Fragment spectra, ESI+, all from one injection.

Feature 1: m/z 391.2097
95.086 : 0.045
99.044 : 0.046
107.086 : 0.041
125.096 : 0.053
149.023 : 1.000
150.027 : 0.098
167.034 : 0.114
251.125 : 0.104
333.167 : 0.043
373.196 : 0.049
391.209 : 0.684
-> Low-mass fragments fit 125.096 C8H13O+. No confident formula. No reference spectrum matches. RT = 3.4 min

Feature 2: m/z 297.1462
105.070 : 0.069 <C8H9+>
107.050 : 0.520 <C7H7O+>
108.053 : 0.044
111.081 : 0.051 <C7H11O+>
123.081 : 0.071 <C8H11O+>
133.065 : 1.000 <C9H9O+>
134.068 : 0.114
177.091 : 0.057 <C11H13O2+>
191.107 : 0.077 <C12H15O2+>
-> Tentative composition C17H22NaO3+. Another ion of the same compound would help confirm this. (p = 0.64). RT = 3.4 min

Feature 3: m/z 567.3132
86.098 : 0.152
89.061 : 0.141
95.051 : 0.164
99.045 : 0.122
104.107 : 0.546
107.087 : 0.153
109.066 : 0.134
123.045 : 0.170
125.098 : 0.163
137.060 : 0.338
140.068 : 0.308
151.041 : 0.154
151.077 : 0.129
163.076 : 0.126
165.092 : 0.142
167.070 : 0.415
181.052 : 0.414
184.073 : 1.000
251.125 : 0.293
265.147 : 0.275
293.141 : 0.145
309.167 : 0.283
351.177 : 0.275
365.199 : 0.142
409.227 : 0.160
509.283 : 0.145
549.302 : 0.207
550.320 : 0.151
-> Neutral losses: H2O to 549.302. Low-mass fragments fit 165.092 C10H13O2+, 123.045 C7H7O2+, 104.107 C5H14NO+. Often a marker: 104.107 (choline); isomers are possible. No confident formula. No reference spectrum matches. RT = 3.4 min

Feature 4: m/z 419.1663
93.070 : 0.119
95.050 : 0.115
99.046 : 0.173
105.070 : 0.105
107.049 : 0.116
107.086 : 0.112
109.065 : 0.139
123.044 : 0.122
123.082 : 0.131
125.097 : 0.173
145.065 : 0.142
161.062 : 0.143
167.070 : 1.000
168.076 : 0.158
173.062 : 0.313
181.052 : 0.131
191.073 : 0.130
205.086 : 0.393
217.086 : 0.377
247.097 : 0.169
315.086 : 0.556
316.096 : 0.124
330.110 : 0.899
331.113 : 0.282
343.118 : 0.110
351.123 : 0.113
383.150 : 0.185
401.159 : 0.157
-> Low-mass fragments fit 125.097 C8H13O+, 123.044 C7H7O2+, 109.065 C7H9O+, 107.086 C8H11+, 107.049 C7H7O+, 105.070 C8H9+, 95.050 C6H7O+, 93.070 C7H9+. No confident formula. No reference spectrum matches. RT = 3.4 min

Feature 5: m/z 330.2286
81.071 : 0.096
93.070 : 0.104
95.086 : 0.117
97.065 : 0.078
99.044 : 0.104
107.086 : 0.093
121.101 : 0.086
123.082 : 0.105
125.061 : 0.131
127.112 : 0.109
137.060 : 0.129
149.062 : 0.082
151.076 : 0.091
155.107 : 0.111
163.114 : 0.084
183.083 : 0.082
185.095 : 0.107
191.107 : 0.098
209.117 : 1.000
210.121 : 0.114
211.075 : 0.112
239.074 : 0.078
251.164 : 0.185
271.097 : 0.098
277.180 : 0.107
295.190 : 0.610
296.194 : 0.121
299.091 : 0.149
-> C17H32NO5+; most likely C17H28O5 as [M+NH4]+. No structure assigned. Some main peaks are unassigned, so the spectrum may be mixed. RT = 3.5 min

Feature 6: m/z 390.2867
76.040 : 0.121 <C2H6NO2+>
81.070 : 0.077 <C6H9+>
95.086 : 0.084 <C7H11+>
109.101 : 0.056 <C8H13+>
121.101 : 0.047 <C9H13+>
149.023 : 1.000 <C8H5O3+>
150.027 : 0.058
167.034 : 0.124 <C8H7O4+>
261.221 : 0.063 <C18H29O+>
279.231 : 0.105 <C18H31O2+>
336.253 : 0.054 <C20H34NO3+ loss of 3 H2O>
354.263 : 0.076 <C20H36NO4+ loss of 2 H2O>
-> C20H40NO6+; most likely C20H39NO6 as [M+H]+. No structure assigned. This scan alone may not settle the call. (p = 0.71). RT = 3.5 min

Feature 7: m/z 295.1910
81.070 : 0.290 <C6H9+>
93.070 : 0.223 <C7H9+>
95.086 : 0.264 <C7H11+>
97.065 : 0.126 <C6H9O+>
99.044 : 0.239 <C5H7O2+>
99.081 : 0.259 <C6H11O+>
102.092 : 0.150
107.086 : 0.221 <C8H11+>
109.066 : 0.173
109.101 : 0.125 <C8H13+>
121.103 : 0.194
123.081 : 0.229 <C8H11O+>
123.118 : 0.185
125.060 : 0.331 <C7H9O2+>
125.096 : 0.167 <C8H13O+>
127.112 : 0.243 <C8H15O+>
133.065 : 0.139 <C9H9O+>
133.101 : 0.150 <C10H13+>
163.114 : 0.181
191.107 : 0.182 <C12H15O2+>
202.107 : 0.144
209.117 : 1.000 <C12H17O3+ loss of C5H10O>
210.120 : 0.150
211.075 : 0.143
237.091 : 0.295
277.185 : 0.180
279.142 : 0.253
295.194 : 0.240 <precursor>
-> C17H27O4+; most likely C17H26O4 as [M+H]+. No structure assigned. (p = 0.86). RT = 3.5 min

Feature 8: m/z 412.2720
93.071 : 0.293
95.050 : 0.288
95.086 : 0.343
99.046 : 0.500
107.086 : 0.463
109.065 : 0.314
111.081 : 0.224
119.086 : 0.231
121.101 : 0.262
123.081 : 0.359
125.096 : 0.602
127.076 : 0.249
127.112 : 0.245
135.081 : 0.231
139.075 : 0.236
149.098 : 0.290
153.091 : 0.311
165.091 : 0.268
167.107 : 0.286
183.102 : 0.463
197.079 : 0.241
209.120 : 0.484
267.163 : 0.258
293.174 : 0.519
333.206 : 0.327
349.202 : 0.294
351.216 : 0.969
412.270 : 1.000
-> Low-mass fragments fit 135.081 C9H11O+, 127.112 C8H15O+, 127.076 C7H11O2+, 125.096 C8H13O+, 123.081 C8H11O+, 121.101 C9H13+, 119.086 C9H11+, 111.081 C7H11O+, 109.065 C7H9O+, 107.086 C8H11+, 95.086 C7H11+, 95.050 C6H7O+. No confident formula. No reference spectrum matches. RT = 3.5 min

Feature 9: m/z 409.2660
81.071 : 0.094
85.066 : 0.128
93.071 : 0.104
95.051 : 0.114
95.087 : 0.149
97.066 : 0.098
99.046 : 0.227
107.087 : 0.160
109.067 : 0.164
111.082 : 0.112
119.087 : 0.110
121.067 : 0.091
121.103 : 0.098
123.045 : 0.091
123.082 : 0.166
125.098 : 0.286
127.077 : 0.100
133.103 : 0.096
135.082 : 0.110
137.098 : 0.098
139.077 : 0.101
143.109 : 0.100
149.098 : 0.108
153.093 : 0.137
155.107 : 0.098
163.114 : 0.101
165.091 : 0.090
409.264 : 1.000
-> Low-mass fragments fit 155.107 C9H15O2+. No confident formula. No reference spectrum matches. RT = 3.5 min

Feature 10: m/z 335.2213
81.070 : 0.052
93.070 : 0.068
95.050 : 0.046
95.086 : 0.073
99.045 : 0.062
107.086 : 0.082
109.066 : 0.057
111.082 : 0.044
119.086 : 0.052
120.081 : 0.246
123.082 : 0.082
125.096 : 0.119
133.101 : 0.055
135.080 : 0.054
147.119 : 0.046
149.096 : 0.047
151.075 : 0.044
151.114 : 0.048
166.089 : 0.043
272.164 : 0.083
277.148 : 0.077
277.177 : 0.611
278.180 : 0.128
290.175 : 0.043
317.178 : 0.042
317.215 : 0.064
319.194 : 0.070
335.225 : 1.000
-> Low-mass fragments fit 133.101 C10H13+, 125.096 C8H13O+, 120.081 C8H10N+, 119.086 C9H11+, 107.086 C8H11+, 99.045 C5H7O2+, 95.086 C7H11+, 95.050 C6H7O+, 93.070 C7H9+, 81.070 C6H9+. Often a marker: 120.081 (phenylalanine immonium); isomers are possible. No confident formula. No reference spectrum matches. RT = 3.5 min

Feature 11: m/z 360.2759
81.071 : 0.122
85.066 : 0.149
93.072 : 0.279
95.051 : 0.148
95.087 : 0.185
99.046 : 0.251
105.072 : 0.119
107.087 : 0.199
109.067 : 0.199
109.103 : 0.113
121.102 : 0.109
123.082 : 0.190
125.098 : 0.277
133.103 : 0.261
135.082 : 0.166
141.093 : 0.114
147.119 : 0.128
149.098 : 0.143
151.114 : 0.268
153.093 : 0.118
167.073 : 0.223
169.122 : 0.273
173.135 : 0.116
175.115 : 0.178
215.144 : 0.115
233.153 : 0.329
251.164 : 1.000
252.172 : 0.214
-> Low-mass fragments fit 121.102 C9H13+. No confident formula. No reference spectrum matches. RT = 3.5 min

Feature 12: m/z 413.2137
81.071 : 0.036
83.086 : 0.041 <C6H11+>
93.070 : 0.054 <C7H9+>
95.087 : 0.068
97.103 : 0.037
99.044 : 0.084 <C5H7O2+>
107.086 : 0.065 <C8H11+>
109.066 : 0.045
109.103 : 0.046
111.082 : 0.048
123.044 : 0.062 <C7H7O2+>
123.081 : 0.057 <C8H11O+>
125.096 : 0.096 <C8H13O+>
135.082 : 0.048
149.096 : 0.060 <C10H13O+>
151.039 : 0.061 <C8H7O3+>
153.093 : 0.044
167.107 : 0.056 <C10H15O2+>
183.102 : 0.075 <C10H15O3+>
197.078 : 0.083 <C8H14NaO4+>
209.117 : 0.080 <C12H17O3+>
211.094 : 0.048 <C9H16NaO4+>
263.132 : 0.051
293.174 : 0.152 <C17H25O4+>
333.206 : 0.069 <C18H30NaO4+ loss of CH4O4>
351.216 : 0.293 <C18H32NaO5+ loss of CH2O3>
352.219 : 0.039
413.214 : 1.000 <precursor>
-> Tentative composition C19H34NaO8+. Another ion of the same compound would help confirm this. (p = 0.51). RT = 3.6 min

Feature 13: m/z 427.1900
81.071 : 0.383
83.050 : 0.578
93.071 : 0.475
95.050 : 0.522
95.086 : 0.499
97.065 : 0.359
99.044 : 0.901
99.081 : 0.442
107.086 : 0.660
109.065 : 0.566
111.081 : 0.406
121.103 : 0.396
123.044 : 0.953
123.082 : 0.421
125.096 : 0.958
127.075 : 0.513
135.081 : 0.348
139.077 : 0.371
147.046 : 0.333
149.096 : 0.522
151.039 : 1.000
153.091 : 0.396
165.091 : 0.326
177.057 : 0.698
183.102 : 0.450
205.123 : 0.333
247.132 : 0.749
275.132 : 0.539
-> Low-mass fragments fit 135.081 C9H11O+, 125.096 C8H13O+, 123.044 C7H7O2+, 111.081 C7H11O+, 109.065 C7H9O+, 107.086 C8H11+, 99.081 C6H11O+, 99.044 C5H7O2+, 97.065 C6H9O+, 95.086 C7H11+, 95.050 C6H7O+, 83.050 C5H7O+. No confident formula. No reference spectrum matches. RT = 3.6 min

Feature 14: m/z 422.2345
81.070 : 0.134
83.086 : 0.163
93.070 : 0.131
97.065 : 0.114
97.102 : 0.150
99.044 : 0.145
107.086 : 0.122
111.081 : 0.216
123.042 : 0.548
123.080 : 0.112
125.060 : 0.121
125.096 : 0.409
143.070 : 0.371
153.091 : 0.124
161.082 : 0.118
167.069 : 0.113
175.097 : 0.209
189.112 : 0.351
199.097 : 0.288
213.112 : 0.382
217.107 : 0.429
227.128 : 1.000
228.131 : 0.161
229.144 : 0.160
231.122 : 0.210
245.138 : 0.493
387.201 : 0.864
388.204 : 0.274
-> Low-mass fragments fit 125.096 C8H13O+, 125.060 C7H9O2+, 111.081 C7H11O+, 107.086 C8H11+, 99.044 C5H7O2+, 97.102 C7H13+, 97.065 C6H9O+, 93.070 C7H9+, 83.086 C6H11+, 81.070 C6H9+. No confident formula. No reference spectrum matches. RT = 3.6 min

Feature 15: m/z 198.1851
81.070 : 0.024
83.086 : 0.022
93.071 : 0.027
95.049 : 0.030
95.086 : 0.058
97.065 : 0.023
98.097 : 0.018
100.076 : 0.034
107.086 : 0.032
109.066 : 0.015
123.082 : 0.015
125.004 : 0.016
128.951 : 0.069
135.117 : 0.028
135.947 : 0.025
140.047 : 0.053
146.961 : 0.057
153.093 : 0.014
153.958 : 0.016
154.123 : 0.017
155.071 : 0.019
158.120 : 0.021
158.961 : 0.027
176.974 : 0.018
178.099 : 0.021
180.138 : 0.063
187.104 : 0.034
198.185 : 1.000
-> C12H24NO+; most likely C12H23NO as [M+H]+. No structure assigned. RT = 3.6 min

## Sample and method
Listed for the study as a whole: Homo sapiens, environmental samples
Acquired on: Orbitrap (Q-Exactive)
Study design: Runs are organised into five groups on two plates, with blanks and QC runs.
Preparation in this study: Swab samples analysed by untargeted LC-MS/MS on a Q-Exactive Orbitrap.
Material: swab
